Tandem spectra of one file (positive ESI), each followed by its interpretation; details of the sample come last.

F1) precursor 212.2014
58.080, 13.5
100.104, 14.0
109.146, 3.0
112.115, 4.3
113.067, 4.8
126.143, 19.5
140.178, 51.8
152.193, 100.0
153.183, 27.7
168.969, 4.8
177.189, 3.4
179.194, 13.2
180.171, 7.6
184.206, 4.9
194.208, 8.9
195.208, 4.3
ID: Best ion formula, uncertain: C13H26NO+. Some main peaks are unassigned, so the spectrum may be mixed. It comes off at 32.5 min.

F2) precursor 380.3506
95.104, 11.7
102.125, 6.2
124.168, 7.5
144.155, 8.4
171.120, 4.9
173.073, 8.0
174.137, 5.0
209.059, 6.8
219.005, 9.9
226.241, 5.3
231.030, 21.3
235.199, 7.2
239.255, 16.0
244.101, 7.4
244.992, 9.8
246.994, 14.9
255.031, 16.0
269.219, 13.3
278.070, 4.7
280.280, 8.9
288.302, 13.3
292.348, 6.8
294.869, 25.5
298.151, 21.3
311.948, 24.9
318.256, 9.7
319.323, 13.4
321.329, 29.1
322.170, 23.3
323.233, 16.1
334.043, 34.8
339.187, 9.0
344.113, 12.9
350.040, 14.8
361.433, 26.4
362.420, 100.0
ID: Best ion formula, uncertain: C22H47NNaO2+. Another ion of the same compound would help confirm this. Some main peaks are unassigned, so the spectrum may be mixed. It comes off at 32.5 min.

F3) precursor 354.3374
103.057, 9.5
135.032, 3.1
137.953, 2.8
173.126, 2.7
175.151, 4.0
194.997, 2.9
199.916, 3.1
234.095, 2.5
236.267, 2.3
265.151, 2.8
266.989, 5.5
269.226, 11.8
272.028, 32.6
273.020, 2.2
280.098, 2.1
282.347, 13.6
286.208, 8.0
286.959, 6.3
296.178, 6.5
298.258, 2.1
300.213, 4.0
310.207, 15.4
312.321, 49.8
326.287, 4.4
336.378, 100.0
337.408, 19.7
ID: The ion is C22H44NO2+. A better scan would help confirm this. Some main peaks are unassigned, so the spectrum may be mixed. It comes off at 32.5 min.

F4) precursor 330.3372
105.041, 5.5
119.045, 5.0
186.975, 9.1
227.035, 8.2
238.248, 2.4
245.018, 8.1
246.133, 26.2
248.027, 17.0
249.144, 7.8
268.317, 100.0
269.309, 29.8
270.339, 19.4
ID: Best ion formula, uncertain: C20H44NO2+. Some main peaks are unassigned, so the spectrum may be mixed. It comes off at 32.5 min.

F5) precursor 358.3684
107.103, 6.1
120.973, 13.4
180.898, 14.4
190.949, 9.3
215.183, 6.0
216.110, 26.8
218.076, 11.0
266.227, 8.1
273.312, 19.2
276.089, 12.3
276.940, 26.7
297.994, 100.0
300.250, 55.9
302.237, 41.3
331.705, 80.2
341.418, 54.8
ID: Best ion formula, uncertain: C22H48NO2+. It comes off at 32.5 min.

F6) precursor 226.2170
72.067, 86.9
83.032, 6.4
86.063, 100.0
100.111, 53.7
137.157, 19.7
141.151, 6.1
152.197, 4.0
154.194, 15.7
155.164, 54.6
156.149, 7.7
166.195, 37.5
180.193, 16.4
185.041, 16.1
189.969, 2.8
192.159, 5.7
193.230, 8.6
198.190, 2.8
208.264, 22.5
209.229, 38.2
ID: Best ion formula, uncertain: C14H28NO+. A better scan would help confirm this. Some main peaks are unassigned, so the spectrum may be mixed. It comes off at 32.5 min.

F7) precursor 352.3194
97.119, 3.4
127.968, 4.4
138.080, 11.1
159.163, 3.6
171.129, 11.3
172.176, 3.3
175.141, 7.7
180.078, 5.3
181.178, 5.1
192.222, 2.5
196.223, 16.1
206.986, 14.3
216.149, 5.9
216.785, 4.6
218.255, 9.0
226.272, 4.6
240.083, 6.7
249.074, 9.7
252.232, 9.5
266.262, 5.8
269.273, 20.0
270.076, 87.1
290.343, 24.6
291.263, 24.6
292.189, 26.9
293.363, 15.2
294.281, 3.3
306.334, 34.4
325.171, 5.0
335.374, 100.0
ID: Best ion formula, uncertain: C20H43NNaO2+. Another ion of the same compound would help confirm this. Some main peaks are unassigned, so the spectrum may be mixed. It comes off at 32.6 min.

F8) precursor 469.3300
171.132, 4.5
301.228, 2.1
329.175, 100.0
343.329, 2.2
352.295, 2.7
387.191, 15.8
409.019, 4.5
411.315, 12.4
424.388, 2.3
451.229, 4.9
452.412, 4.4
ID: Best ion formula, uncertain: C28H46NaO4+. A better scan would help confirm this. It comes off at 32.6 min.

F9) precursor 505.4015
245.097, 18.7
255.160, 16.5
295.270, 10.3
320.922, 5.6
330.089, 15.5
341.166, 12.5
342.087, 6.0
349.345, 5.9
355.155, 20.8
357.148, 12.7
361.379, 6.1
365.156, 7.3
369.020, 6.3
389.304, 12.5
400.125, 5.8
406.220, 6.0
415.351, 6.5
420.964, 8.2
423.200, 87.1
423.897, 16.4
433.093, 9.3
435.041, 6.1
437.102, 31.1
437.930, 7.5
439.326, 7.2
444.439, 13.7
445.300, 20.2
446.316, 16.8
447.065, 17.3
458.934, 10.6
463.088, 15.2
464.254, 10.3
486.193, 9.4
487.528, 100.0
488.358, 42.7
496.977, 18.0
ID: Best ion formula, uncertain: C30H53N2O4+. A better scan would help confirm this. Some main peaks are unassigned, so the spectrum may be mixed. It comes off at 32.6 min.

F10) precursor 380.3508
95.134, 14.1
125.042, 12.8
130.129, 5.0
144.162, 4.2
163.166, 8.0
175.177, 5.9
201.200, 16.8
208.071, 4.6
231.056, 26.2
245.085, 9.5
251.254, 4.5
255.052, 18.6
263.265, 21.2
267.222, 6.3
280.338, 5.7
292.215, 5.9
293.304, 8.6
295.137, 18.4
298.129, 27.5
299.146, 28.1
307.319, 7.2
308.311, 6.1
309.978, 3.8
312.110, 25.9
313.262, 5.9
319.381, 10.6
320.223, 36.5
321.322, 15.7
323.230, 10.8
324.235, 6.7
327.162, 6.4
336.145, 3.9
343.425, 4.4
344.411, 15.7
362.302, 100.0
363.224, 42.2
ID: The ion is C22H47NNaO2+. Another ion of the same compound would help confirm this. Some main peaks are unassigned, so the spectrum may be mixed. It comes off at 32.7 min.

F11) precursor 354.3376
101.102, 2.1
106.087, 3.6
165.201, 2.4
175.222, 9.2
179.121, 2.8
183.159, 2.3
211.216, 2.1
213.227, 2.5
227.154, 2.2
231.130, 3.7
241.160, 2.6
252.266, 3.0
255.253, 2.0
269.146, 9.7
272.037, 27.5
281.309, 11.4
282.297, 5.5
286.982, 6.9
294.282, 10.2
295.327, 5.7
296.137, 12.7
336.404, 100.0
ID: Best ion formula, uncertain: C22H44NO2+. Some main peaks are unassigned, so the spectrum may be mixed. It comes off at 32.7 min.

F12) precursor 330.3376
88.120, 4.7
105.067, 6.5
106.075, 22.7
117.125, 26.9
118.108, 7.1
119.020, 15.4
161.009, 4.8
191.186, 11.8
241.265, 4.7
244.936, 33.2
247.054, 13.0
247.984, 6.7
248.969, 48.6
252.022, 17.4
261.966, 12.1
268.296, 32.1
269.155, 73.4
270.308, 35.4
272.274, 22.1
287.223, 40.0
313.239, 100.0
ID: Best ion formula, uncertain: C20H44NO2+. Some main peaks are unassigned, so the spectrum may be mixed. It comes off at 32.7 min.

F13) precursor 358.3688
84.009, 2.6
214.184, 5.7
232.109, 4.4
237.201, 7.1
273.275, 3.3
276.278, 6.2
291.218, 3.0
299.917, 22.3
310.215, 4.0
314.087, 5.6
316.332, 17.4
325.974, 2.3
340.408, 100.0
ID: Best ion formula, uncertain: C22H48NO2+. Some main peaks are unassigned, so the spectrum may be mixed. It comes off at 32.7 min.

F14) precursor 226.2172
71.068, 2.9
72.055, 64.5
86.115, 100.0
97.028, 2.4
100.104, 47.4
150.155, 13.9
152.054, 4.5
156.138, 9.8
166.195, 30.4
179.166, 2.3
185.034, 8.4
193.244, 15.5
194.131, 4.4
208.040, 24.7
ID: Best ion formula, uncertain: C14H28NO+. A better scan would help confirm this. Some main peaks are unassigned, so the spectrum may be mixed. It comes off at 32.7 min.

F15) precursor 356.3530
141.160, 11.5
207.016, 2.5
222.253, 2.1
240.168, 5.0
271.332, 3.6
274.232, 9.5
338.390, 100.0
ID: The ion is C22H46NO2+. Some main peaks are unassigned, so the spectrum may be mixed. It comes off at 32.7 min.

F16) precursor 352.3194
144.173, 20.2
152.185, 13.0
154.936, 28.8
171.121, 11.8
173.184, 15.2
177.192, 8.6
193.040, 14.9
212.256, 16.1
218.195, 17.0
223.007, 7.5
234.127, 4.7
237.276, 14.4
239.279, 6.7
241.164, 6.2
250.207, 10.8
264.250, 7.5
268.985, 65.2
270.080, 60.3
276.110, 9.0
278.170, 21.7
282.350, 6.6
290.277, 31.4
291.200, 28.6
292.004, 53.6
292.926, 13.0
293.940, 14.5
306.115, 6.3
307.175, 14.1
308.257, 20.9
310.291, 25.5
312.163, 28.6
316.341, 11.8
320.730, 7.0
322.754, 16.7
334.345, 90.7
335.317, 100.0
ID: Best ion formula, uncertain: C20H43NNaO2+. Another ion of the same compound would help confirm this. Some main peaks are unassigned, so the spectrum may be mixed. It comes off at 32.7 min.

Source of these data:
Organism: Homo sapiens
Mass spectrometer: LTQ Orbitrap Velos
Run details: material: cells; time: 48 h; treatment: viral protein NSP4 plasmid; strain: HEK293T
Data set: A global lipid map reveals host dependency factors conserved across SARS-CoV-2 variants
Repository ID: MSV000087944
